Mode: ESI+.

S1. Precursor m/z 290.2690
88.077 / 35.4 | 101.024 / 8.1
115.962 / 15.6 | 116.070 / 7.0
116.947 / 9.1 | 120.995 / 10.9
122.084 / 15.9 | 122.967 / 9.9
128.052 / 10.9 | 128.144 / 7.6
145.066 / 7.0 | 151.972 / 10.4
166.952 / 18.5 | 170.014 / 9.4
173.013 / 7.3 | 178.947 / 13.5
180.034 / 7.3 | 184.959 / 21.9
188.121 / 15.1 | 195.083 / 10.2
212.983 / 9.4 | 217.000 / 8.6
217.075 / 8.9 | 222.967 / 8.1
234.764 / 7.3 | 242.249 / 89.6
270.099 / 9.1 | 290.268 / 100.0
Best ion formula, uncertain: C16H36NO3+. RT 3.1 min.

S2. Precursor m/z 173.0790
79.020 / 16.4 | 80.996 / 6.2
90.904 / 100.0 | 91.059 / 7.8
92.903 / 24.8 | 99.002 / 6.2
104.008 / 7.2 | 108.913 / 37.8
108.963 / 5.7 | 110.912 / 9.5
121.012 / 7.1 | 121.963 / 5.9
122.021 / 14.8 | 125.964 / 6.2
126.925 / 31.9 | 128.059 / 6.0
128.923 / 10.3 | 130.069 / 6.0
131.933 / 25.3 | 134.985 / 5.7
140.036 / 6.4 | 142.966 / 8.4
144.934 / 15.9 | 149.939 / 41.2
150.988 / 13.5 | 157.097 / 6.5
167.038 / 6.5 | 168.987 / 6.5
Best ion formula, uncertain: C6H14NaO4+. This spectrum alone may not be enough to confirm it. Much of the strong signal is not assigned to this ion. RT 3.1 min.

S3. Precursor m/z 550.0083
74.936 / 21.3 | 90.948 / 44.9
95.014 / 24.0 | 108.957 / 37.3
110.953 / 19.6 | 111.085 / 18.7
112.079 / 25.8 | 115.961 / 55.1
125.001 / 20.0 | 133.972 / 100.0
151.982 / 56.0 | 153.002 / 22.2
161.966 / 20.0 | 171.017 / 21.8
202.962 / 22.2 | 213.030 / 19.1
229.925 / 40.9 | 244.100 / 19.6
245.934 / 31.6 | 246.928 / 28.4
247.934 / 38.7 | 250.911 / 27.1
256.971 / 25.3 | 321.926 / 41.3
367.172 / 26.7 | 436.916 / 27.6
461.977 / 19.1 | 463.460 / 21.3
Likely inorganic or metal-containing ion. This scan alone may not settle the call. RT 3.1 min.

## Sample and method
The study covers: Mus musculus, Trypanosoma cruzi
Mass spectrometer: maXis
Project: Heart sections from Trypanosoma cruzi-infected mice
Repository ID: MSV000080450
